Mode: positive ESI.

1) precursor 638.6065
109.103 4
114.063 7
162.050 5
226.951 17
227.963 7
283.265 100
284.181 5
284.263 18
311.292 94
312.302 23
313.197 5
Best ion formula, uncertain: C40H80NO4+. Estimated probability 0.85. tR 10.9 min.
Peaks:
- 283.265 = C18H35O2+
- 311.292 = C20H39O2+

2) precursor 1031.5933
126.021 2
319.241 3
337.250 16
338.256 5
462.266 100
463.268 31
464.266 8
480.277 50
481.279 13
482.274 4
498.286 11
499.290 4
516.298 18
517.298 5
Ion formula C52H91N2O14S2+; adduct and structure open. A better scan would help confirm this. Estimated probability 0.97. tR 3.6 min.
Chance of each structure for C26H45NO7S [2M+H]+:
- taurohyocholic acid, CC(CCC(=O)NCCS(=O)(=O)O)C1CCC2C3C(O)C(O)C4CC(O)CCC4(C)C3CCC12C (0.30)
- Taurocholic acid, CC(CCC(=O)NCCS(=O)(=O)O)C1CCC2C3C(O)CC4CC(O)CCC4(C)C3CC(O)C12C (0.12)
- something else (0.58)

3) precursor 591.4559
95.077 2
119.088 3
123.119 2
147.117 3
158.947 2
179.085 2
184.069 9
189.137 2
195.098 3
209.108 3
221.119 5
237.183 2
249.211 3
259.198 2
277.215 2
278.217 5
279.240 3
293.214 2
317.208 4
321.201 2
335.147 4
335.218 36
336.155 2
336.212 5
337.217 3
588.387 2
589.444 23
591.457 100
Best ion formula, uncertain: C36H63O6+. A better scan would help confirm this. tR 8.6 min.

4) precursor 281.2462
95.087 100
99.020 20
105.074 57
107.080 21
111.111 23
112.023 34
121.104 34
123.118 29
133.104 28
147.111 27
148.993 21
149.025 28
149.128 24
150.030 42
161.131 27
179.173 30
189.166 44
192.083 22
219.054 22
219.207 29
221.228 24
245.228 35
Best ion formula, uncertain: C18H33O2+. Some main peaks are unassigned, so the spectrum may be mixed. tR 8.5 min.

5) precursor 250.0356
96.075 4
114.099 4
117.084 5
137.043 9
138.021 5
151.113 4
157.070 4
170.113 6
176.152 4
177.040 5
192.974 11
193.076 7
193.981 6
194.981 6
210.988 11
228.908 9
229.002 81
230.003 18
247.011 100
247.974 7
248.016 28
Candidate ion formulas, none certain: C11H8NO6+ 0.21. tR 2.5 min.

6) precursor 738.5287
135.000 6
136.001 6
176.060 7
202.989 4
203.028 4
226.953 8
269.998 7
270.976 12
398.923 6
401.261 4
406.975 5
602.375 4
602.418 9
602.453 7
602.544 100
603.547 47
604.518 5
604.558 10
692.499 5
Candidate ion formulas, none certain: C38H77NO10P+ 0.10. tR 10.3 min.

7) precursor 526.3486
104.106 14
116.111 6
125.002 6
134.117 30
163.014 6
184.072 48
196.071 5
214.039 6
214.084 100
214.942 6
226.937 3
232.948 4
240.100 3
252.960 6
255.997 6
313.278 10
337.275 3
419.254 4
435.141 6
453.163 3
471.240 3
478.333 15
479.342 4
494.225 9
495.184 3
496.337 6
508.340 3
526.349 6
Ion C25H53NO8P+, likely [M+H]+ of C25H52NO8P; structure open. Likely class: Glycerophospholipids. Estimated probability 0.78. tR 5.9 min.
Peaks:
- 104.106 = C5H14NO+
- 134.117 = C6H16NO2+
- 163.014 = C5H8O4P+
- 184.072 = C5H15NO4P+
- 196.071 = C6H15NO4P+
- 496.337 = C24H51NO7P+
- 526.349 = precursor
Chance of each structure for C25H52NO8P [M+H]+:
- CCCCCCCCCCCCCCCC(=O)OCC(O)COP(=O)([O-])OCC(O)C[N+](C)(C)C (in silico) (0.11)
- something else (0.89)

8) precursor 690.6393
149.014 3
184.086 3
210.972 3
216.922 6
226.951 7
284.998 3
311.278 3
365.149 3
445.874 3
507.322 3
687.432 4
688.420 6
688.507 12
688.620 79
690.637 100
Candidate ion formulas, none certain: C44H84NO4+ 0.13. tR 12.1 min.

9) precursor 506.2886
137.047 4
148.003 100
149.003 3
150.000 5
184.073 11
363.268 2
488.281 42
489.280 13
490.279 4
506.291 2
Likely Taurolithocholic acid, CC(CCC(=O)NCCS(=O)(=O)O)C1CCC2C3CCC4CC(O)CCC4(C)C3CCC12C or a close isomer (C26H45NO5S, [M+Na]+). Likely class: Steroids and steroid derivatives. A better scan would help confirm this. Estimated probability 0.87. tR 5.3 min.
Peaks:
- 150.000 = C7H4NOS+
- 184.073 = C10H11NNaO+
- 488.281 = C26H43NNaO4S+
- 506.291 = precursor
Chance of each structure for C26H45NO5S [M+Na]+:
- Taurolithocholic acid, CC(CCC(=O)NCCS(=O)(=O)O)C1CCC2C3CCC4CC(O)CCC4(C)C3CCC12C (0.29)
- CC(CCC(=O)NCCS(=O)(=O)O)C1CCC2C3C(O)CC4CCCCC4(C)C3CCC12C (0.13)
- CC(CCC(=O)NCCS(=O)(=O)O)C1CCC2C3CCC4CC(O)CCC4(C)C3CC(C)C12 (0.03)
- CC(CCC(=O)NCCS(=O)(=O)O)C1CCC2C3CCC4CCCCC4(C)C3CC(O)C12C (in silico) (0.03)
- something else (0.52)

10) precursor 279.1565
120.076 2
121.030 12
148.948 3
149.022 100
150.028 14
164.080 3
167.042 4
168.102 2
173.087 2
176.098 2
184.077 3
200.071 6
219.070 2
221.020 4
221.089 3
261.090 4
Ion C16H23O4+, likely [M+H]+ of C16H22O4; structure open. Likely class: Benzene and substituted derivatives. Estimated probability 0.84. tR 1.1 min.
Peaks:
- 149.022 = C8H5O3+
Chance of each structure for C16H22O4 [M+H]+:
- Dibutyl phthalate, CCCCOC(=O)c1ccccc1C(=O)OCCCC (0.34)
- Diisobutyl phthalate, CC(C)COC(=O)c1ccccc1C(=O)OCC(C)C (0.06)
- something else (0.60)

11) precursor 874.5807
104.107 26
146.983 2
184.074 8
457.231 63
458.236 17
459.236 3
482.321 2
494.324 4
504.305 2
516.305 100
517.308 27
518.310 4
Best ion formula, uncertain: C46H84NO14+. This ion alone may not settle the call. Estimated probability 0.65. tR 5.6 min.
Peaks:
- 104.107 = C5H14NO+
- 184.074 = C12H10NO+
- 516.305 = C22H46NO12+

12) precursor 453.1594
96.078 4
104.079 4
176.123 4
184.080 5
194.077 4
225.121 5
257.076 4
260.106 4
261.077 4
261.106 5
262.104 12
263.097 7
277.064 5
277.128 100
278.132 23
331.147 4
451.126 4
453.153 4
Ion C19H25N4O9+, likely [M+H]+ of C19H24N4O9; structure open. Likely class: Organooxygen compounds. Estimated probability 0.87. tR 2.0 min.
Peaks:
- 184.080 = C5H14NO6+
- 225.121 = C11H17N2O3+
- 263.097 = C8H15N4O6+
- 277.064 = C9H13N2O8+

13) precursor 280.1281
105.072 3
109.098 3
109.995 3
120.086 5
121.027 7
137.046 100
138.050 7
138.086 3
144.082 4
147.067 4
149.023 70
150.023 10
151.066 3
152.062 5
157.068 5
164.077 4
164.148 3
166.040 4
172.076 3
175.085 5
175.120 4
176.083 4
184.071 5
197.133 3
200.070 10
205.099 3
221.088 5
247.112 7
Candidate ion formulas, none certain: C13H18N3O4+ 0.27. tR 3.5 min.

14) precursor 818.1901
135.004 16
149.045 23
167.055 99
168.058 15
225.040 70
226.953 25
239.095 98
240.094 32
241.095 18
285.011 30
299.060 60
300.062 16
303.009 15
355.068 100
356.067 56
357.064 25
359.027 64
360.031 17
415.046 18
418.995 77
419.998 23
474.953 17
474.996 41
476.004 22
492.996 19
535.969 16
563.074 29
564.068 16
Reads as siloxane background ion. Estimated probability 0.95. tR 11.3 min.

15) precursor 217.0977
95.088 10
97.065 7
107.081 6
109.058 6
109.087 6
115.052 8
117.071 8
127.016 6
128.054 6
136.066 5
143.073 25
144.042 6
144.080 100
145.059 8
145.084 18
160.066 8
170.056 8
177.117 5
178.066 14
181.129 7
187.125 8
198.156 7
Ion C12H13N2O2+, likely [M+H]+ of C12H12N2O2; structure open. Estimated probability 0.74. tR 3.5 min.
Peaks:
- 97.065 = C6H9O+
- 115.052 = C4H7N2O2+
- 117.071 = C9H9+
- 144.042 = C9H6NO+
- 144.080 = C10H10N+

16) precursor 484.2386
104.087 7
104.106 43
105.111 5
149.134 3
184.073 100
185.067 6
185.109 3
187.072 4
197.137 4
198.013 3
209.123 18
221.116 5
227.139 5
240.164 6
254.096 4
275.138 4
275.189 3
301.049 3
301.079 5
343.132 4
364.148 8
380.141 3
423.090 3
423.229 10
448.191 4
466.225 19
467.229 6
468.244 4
Neutral losses: H2O to 466.225. Fragments with one fitting formula: 104.106 C5H14NO+. Commonly read as 104.106 (choline), though other structures fit. tR 2.6 min.

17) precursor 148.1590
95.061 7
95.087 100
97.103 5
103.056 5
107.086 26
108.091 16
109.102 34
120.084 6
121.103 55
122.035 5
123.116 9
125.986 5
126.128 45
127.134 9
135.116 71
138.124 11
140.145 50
Unassigned. tR 3.9 min.

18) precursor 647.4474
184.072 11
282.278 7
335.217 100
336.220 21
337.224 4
Best ion formula, uncertain: C36H64NaO8+. Estimated probability 0.80. tR 5.5 min.
Peaks:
- 335.217 = C18H32NaO4+

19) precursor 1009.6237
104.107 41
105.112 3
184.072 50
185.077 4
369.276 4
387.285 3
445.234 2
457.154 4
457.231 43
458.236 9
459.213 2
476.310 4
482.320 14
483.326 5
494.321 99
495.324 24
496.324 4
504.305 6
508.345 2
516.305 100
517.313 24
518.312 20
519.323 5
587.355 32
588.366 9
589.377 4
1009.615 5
Best ion formula, uncertain: C48H96N2NaO14P2+. Estimated probability 0.54. tR 5.6 min.
Peaks:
- 104.107 = C5H14NO+
- 1009.615 = precursor

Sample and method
Source given for the study: animalia
Acquired on: maXis
Preparation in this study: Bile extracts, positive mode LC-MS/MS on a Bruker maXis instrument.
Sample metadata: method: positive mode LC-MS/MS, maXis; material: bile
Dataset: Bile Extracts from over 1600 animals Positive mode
